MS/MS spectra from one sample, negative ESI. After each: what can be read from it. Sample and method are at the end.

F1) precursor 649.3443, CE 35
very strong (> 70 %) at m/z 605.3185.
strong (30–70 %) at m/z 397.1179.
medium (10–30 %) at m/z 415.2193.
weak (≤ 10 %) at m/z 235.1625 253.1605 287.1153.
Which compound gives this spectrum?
Tentative composition C31H53O14-. This ion alone may not settle the call. The spectrum may be mixed. Retention time: 69.3 min.
Peak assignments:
  253.1605 C18H21O-
  415.2193 C17H35O11-
  605.3185 C29H49O13- loss of C2H4O

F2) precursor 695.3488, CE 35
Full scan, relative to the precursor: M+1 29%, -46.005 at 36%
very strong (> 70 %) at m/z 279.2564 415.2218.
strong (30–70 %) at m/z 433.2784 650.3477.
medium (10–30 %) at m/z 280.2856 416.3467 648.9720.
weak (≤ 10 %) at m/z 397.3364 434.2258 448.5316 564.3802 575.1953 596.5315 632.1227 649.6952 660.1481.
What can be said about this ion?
Tentative composition C32H55O16-. A better scan would help confirm this. Retention time: 69.3 min.

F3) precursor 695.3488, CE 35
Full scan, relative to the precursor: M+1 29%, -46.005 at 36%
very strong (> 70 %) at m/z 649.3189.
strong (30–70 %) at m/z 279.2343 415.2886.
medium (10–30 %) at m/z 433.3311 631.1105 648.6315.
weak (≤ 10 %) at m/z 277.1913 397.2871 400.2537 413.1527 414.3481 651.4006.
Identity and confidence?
Tentative composition C32H55O16-. A better scan would help confirm this. Some main peaks are unassigned, so the spectrum may be mixed. Retention time: 69.3 min.

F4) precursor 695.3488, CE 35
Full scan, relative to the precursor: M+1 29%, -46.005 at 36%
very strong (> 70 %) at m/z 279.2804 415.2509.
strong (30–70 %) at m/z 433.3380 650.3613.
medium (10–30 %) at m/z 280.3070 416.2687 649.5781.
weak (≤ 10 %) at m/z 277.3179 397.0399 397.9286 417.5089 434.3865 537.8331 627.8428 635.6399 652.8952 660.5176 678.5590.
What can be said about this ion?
Tentative composition C32H55O16-. A better scan would help confirm this. Some main peaks are unassigned, so the spectrum may be mixed. Retention time: 69.3 min.

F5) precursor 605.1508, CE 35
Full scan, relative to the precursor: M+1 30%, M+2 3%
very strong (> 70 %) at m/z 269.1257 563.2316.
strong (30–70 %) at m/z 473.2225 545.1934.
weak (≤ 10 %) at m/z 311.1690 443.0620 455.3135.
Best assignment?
Composition C28H29O15-; not identified further. A better scan would help confirm this. Some main peaks are unassigned, so the spectrum may be mixed. Retention time: 69.4 min.

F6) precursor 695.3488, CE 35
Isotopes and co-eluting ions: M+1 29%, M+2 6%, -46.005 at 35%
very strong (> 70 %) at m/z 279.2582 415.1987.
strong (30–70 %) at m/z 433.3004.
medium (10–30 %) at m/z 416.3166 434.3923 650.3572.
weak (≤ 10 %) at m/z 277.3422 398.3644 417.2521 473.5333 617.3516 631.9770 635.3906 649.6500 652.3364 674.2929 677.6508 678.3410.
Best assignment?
Tentative composition C32H55O16-. A better scan would help confirm this. Retention time: 69.4 min.

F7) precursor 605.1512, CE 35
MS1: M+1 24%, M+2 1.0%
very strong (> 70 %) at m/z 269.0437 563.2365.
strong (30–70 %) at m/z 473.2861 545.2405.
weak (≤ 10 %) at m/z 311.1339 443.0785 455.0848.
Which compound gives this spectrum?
Composition C28H29O15-; not identified further. A better scan would help confirm this. Some main peaks are unassigned, so the spectrum may be mixed. Retention time: 69.5 min.

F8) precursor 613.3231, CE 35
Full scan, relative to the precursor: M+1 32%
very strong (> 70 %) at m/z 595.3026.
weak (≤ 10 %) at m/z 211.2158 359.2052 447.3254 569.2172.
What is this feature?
Composition C31H49O12-; not identified further. A better scan would help confirm this. Some main peaks are unassigned, so the spectrum may be mixed. Retention time: 69.6 min.

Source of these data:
Listed for the study as a whole: Petroselinum crispum, blank sample
Instrument: LTQ-FT (Thermo Fisher Scientific)
Run details: organism: Petroselinum crispum; treatment: greenhouse grown, 34S labeled; tissue: shoot; cultivar: Paramount
Project: LC-MS analysis of parsley
Accession: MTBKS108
